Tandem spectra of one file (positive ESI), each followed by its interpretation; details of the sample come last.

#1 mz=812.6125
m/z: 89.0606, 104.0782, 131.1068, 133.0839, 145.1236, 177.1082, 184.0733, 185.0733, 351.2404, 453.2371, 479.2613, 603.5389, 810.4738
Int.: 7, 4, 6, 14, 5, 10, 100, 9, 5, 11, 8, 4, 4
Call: Probably PC 38:3, C46H86NO8P, as [M+H]+. Retention time: 9.2 min.
Fragment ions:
  131.1068 C7H15O2+
  145.1236 C8H17O2+
  184.0733 C5H15NO4P+
  603.5389 C39H71O4+

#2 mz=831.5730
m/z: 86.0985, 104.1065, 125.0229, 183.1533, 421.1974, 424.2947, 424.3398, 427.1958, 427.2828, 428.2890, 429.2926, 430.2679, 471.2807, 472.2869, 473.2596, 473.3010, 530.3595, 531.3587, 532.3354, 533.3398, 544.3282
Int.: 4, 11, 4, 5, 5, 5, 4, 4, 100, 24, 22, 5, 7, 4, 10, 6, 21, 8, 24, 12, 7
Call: [2M+Na]+ of C25H40O4; a weak lead is methyl (3alpha)-3-hydroxy-12-oxocholan-24-oate, COC(=O)CCC(C)C1CCC2C3CCC4CC(O)CCC4(C)C3CC(=O)C12C or something close to it. Another ion of the same compound would help confirm this. Retention time: 6.9 min.
Fragment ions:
  125.0229 C6H5O3+
  473.3010 C30H42NaO3+
  532.3354 C29H49NaO7+•

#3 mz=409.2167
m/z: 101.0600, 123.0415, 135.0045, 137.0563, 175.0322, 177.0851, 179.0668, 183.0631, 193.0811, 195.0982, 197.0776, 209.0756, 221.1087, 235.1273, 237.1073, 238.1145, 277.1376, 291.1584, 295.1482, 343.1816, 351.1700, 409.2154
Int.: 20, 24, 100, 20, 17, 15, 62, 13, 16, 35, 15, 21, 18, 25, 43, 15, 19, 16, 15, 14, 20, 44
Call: Small ions: 101.0600 C5H9O2+. No formula scored well. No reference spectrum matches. Retention time: 12.5 min.

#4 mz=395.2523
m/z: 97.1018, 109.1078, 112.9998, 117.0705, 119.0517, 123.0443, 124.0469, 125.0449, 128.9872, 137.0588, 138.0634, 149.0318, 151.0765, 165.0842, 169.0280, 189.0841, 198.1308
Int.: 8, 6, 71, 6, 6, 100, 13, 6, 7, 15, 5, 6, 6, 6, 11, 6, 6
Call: Small ions: 151.0765 C9H11O2+, 123.0443 C7H7O2+, 117.0705 C9H9+, 97.1018 C7H13+. Tentative formulas, best first: C19H40O6P+ (58% of fragment height). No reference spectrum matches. Retention time: 8.3 min.

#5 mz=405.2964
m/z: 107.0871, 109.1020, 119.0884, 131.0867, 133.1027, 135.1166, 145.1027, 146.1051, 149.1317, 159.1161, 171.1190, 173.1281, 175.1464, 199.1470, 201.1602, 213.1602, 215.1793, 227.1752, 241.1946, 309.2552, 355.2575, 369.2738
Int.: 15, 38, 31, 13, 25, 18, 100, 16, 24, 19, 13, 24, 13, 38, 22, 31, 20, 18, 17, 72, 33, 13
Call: Ion C25H41O4+, likely [M+H]+ of C25H40O4; structure open. Retention time: 6.9 min.

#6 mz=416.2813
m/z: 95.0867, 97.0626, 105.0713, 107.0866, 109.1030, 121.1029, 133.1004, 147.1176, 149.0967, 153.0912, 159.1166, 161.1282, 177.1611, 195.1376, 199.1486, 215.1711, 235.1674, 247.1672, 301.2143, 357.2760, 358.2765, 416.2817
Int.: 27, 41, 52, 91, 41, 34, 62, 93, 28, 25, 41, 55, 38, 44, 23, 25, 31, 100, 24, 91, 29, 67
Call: [M+Na]+ of C24H40O4; a weak lead is ChenoDeoxyCholic acid, CC(CCC(=O)O)C1CCC2C3C(O)CC4CC(O)CCC4(C)C3CCC12C or something close to it. The selected precursor is its M+1 isotope peak. Retention time: 6.2 min.

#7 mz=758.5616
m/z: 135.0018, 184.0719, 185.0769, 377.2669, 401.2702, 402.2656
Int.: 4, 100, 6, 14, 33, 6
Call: Ion formula C42H81NO8P+; adduct and structure open. Retention time: 7.8 min.

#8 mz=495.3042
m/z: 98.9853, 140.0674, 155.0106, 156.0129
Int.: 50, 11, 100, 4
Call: Ion C24H48O8P+, likely [M+H]+ of C24H47O8P; structure open. Likely class: Glycerophospholipids. Retention time: 7.9 min.
Fragment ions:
  98.9853 H4O4P+
  155.0106 C3H8O5P+

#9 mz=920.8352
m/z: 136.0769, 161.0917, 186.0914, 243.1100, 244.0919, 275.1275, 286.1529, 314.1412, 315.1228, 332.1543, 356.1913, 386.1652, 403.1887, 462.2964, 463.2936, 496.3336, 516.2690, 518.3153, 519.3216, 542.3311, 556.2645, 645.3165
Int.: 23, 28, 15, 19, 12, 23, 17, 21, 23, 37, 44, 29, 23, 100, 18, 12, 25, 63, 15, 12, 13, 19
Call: Small ions: 161.0917 C6H13N2O3+, 136.0769 C8H10NO+. Commonly read as 136.0769 (tyrosine immonium), though other structures fit. No formula scored well. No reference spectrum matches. Retention time: 6.5 min.

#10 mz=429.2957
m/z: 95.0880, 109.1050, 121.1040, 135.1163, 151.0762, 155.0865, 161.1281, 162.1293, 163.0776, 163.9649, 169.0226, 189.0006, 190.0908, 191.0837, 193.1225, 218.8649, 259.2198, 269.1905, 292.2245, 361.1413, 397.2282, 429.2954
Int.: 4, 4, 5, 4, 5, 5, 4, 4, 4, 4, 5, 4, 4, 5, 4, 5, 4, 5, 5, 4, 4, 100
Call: Best ion formula, uncertain: C25H42NaO4+. Another ion of the same compound would help confirm this. Retention time: 7.2 min.

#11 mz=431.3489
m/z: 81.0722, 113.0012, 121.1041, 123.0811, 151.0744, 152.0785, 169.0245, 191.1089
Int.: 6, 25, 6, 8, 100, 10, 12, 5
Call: Small ions: 169.0245 C6H5N2O4+, 123.0811 C8H11O+. No formula scored well. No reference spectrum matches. Retention time: 8.0 min.

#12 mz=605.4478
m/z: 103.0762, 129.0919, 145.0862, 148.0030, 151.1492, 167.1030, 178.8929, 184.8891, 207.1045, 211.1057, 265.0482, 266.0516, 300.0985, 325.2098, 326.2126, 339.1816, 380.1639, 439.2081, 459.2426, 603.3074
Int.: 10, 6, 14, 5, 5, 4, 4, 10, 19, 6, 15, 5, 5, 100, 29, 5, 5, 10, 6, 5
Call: Small ions: 151.1492 C11H19+, 129.0919 C7H13O2+, 103.0762 C5H11O2+. No formula scored well. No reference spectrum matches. Retention time: 8.5 min.

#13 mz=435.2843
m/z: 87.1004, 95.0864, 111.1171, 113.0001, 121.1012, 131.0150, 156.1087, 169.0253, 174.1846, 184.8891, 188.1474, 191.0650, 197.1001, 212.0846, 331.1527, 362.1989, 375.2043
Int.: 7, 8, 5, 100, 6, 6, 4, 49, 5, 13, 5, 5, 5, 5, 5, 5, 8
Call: Best ion formula, uncertain: C22H44O6P+. A better scan would help confirm this. Retention time: 9.1 min.
Fragment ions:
  95.0864 C7H11+
  111.1171 C8H15+
  113.0001 CH6O4P+
  121.1012 C9H13+

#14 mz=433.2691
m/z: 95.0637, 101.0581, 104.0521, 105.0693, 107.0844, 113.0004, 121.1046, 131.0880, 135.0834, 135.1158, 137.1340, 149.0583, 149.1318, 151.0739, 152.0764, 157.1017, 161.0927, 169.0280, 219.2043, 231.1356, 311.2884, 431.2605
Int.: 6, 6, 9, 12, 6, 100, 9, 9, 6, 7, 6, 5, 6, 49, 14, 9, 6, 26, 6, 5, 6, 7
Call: Small ions: 157.1017 C12H13+, 105.0693 C8H9+. No formula scored well. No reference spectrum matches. Retention time: 8.1 min.

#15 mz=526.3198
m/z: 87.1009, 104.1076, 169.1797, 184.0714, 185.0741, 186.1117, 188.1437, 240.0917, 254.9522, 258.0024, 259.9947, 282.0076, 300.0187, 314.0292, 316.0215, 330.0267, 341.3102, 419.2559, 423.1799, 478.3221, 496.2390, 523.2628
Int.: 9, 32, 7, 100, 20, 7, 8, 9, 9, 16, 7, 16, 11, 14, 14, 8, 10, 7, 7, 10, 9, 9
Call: Best ion formula, uncertain: C26H50NNaO6P+. Another ion of the same compound would help confirm this. Retention time: 6.6 min.

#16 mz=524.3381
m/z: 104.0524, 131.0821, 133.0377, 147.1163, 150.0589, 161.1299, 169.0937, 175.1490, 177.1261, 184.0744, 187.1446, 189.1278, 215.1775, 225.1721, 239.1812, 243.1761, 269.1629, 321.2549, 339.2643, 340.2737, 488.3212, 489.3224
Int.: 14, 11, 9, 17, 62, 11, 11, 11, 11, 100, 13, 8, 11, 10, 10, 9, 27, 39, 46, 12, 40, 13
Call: Mass differences fit 2 H2O to 488.3212. Small ions: 147.1163 C11H15+. No formula scored well. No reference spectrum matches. Retention time: 6.1 min.

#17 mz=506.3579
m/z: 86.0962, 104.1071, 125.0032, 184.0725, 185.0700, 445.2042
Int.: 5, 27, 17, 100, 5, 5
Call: Ion formula C26H53NO6P+; adduct and structure open. Retention time: 6.5 min.

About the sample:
Organism or sample type: Mus musculus
MS platform: maXis 4G
Sample: material: caecum; treatment: vehicle; extract: methanol-water (7:3)
Title: Bile acids gavage experiment
